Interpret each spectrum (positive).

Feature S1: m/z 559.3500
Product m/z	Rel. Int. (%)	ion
541.3445	9
337.2531	38
319.2429	14
287.1392	4
227.1435	4	C16H19O+
223.1481	4
209.1329	16	C16H17+
205.0973	41	C11H13N2O2+
188.0709	100	C11H10NO2+
184.0733	15	C5H15NO4P+
171.1172	4	C13H15+
159.0919	24	C10H11N2+
146.0600	9	C9H8NO+
145.1011	4	C11H13+
109.1015	5	C8H13+
107.0858	4	C8H11+
104.1071	18	C5H14NO+
86.0966	5	C5H12N+
Result: Ion formula probably C28H52N2O7P+. This ion alone may not settle the call. It comes off at 5.1 min.

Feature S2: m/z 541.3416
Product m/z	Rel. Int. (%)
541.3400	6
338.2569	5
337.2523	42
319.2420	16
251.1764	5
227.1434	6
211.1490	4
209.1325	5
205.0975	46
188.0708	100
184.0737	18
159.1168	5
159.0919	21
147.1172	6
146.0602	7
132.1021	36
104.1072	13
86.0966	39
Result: Small ions: 159.0919 C10H11N2+, 147.1172 C11H15+, 132.1021 C6H14NO2+, 104.1072 C5H14NO+, 86.0966 C5H12N+. Commonly read as 159.0919 (tryptophan immonium), though other structures fit. Tentative formulas, best first: C27H49N4O5S+ 0.22. It comes off at 5.1 min.

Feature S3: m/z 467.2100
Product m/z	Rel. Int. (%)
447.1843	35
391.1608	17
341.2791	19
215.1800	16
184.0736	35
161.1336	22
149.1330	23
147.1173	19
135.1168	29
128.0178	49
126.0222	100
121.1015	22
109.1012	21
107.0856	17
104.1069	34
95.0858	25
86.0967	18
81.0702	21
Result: Small ions: 149.1330 C11H17+, 147.1173 C11H15+, 135.1168 C10H15+, 121.1015 C9H13+, 109.1012 C8H13+, 107.0856 C8H11+, 104.1069 C5H14NO+, 95.0858 C7H11+, 86.0967 C5H12N+, 81.0702 C6H9+. Commonly read as 104.1069 (choline), though other structures fit. It comes off at 5.2 min.

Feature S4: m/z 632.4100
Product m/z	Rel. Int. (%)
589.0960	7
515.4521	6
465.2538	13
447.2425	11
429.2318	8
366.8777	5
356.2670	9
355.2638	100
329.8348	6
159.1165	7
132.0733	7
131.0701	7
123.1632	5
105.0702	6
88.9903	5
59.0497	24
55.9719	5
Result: Small ions: 159.1165 C12H15+, 105.0702 C8H9+, 59.0497 C3H7O+. It comes off at 5.3 min.

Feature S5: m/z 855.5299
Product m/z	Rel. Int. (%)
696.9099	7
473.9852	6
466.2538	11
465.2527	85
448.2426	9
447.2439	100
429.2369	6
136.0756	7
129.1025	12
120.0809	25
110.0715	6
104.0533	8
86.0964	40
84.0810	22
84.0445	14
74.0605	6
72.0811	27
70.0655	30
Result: Small ions: 136.0756 C8H10NO+, 120.0809 C8H10N+, 110.0715 C5H8N3+, 86.0964 C5H12N+, 84.0810 C5H10N+, 84.0445 C4H6NO+, 74.0605 C3H8NO+, 72.0811 C4H10N+, 70.0655 C4H8N+. Commonly read as 120.0809 (phenylalanine immonium), 86.0964 (leucine or isoleucine immonium), 84.0810 (lysine or pipecolate immonium), though other structures fit. It comes off at 5.3 min.

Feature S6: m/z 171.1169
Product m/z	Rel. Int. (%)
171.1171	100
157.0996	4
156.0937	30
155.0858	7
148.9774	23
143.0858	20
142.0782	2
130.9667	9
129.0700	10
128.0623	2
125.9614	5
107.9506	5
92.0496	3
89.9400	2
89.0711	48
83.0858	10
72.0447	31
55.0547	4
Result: The ion is C13H15+. Possibly formed in the source. It comes off at 5.4 min.

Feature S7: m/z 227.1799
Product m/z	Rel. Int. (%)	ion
227.1794	100	C17H23+ precursor
224.1249	40
215.1198	16
209.1325	22
206.1128	11
199.1484	20	C15H19+ loss of C2H4
185.1326	23	C14H17+ loss of C3H6
183.1172	17	C14H15+ loss of C3H8
171.1168	23	C13H15+ loss of C4H8
159.1171	12	C12H15+ loss of C5H8
157.1014	28	C12H13+ loss of C5H10
145.1011	20	C11H13+ loss of C6H10
143.0857	13	C11H11+ loss of C6H12
131.0860	12	C10H11+ loss of C7H12
119.0858	12	C9H11+
107.0856	16	C8H11+
105.0702	11	C8H9+
95.0856	11	C7H11+
Result: Ion formula probably C17H23+. It comes off at 5.4 min.

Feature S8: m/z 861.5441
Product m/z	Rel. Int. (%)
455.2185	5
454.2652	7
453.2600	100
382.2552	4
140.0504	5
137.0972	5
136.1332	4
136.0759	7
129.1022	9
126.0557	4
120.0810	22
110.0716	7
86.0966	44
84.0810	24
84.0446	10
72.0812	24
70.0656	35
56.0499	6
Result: Small ions: 136.0759 C8H10NO+, 120.0810 C8H10N+, 110.0716 C5H8N3+, 86.0966 C5H12N+, 84.0810 C5H10N+, 84.0446 C4H6NO+, 72.0812 C4H10N+, 70.0656 C4H8N+, 56.0499 C3H6N+. Commonly read as 120.0810 (phenylalanine immonium), 86.0966 (leucine or isoleucine immonium), 84.0810 (lysine or pipecolate immonium), though other structures fit. It comes off at 5.4 min.

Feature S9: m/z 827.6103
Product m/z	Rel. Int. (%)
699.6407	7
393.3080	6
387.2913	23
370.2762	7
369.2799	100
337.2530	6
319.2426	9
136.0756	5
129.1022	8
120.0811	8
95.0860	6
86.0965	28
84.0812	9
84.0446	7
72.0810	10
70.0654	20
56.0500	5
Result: Small ions: 120.0811 C8H10N+, 95.0860 C7H11+, 86.0965 C5H12N+, 84.0812 C5H10N+, 84.0446 C4H6NO+, 72.0810 C4H10N+, 70.0654 C4H8N+, 56.0500 C3H6N+. Commonly read as 86.0965 (leucine or isoleucine immonium), 70.0654 (proline immonium), though other structures fit. It comes off at 5.6 min.

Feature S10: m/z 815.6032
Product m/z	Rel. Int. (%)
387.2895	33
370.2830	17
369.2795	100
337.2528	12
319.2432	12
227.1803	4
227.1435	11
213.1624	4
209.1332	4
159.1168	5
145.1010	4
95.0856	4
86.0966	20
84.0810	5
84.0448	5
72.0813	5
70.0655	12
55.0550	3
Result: Small ions: 86.0966 C5H12N+, 72.0813 C4H10N+, 70.0655 C4H8N+. Commonly read as 86.0966 (leucine or isoleucine immonium), though other structures fit. It comes off at 5.6 min.

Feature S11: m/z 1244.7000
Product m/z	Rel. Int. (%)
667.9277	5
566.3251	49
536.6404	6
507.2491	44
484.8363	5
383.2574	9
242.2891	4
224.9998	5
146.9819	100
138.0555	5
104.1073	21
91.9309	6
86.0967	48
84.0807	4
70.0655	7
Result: Small ions: 138.0555 C7H8NO2+, 104.1073 C5H14NO+, 86.0967 C5H12N+, 70.0655 C4H8N+. Commonly read as 104.1073 (choline), 86.0967 (leucine or isoleucine immonium), though other structures fit. It comes off at 5.9 min.

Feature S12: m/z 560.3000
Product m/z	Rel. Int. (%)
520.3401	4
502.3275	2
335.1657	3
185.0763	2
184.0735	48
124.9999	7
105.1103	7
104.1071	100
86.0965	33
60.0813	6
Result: Small ions: 104.1071 C5H14NO+, 86.0965 C5H12N+, 60.0813 C3H10N+. Commonly read as 104.1071 (choline), though other structures fit. Tentative formulas, best first: C26H46N3O8S+ 0.20; C27H47NO9P+ 0.08. It comes off at 5.9 min.

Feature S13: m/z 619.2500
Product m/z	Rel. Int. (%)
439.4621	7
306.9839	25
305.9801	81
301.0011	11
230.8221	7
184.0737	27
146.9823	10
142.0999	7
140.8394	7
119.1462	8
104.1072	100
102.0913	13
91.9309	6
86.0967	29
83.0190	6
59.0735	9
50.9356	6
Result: Small ions: 104.1072 C5H14NO+, 102.0913 C5H12NO+, 86.0967 C5H12N+. Commonly read as 104.1072 (choline), though other structures fit. It comes off at 6.0 min.

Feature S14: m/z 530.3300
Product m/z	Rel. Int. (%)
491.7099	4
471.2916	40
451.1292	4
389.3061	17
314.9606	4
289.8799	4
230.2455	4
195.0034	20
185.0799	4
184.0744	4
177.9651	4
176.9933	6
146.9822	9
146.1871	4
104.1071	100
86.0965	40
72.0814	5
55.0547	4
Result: Small ions: 104.1071 C5H14NO+, 86.0965 C5H12N+, 72.0814 C4H10N+. Commonly read as 104.1071 (choline), though other structures fit. It comes off at 6.5 min.

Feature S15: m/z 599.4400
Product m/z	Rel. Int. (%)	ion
548.4175	2
314.1571	3
313.1544	25
184.0737	33	C5H15NO4P+
105.1107	3
104.1071	100	C5H14NO+
86.0966	11	C5H12N+
60.0813	4
Result: Ion formula probably C29H64N2O8P+. It comes off at 6.7 min.
Structure candidates for C29H60NO8P [M+NH4]+, most likely first: CCCCCCCCCCCCCCCCOCC(COP(=O)([O-])OCC[N+](C)(C)C)OCCCCC(=O)O: 17%; CCCCCCCCCCCCCCCCC(O)C(COP(=O)([O-])OCC[N+](C)(C)C)OCCCCC(=O)O: 7%; CCCCCCCCCCCCCCCCCCCCC(=O)OCC(COP(=O)([O-])OCC[N+](C)(C)C)OO (in silico): 3%; other: 73%

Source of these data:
Sample origin: Mus musculus
MS platform: Q Exactive
This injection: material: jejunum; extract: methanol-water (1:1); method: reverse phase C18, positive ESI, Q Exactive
Data set: ABX 3D Mouse Plates 1-16
Repository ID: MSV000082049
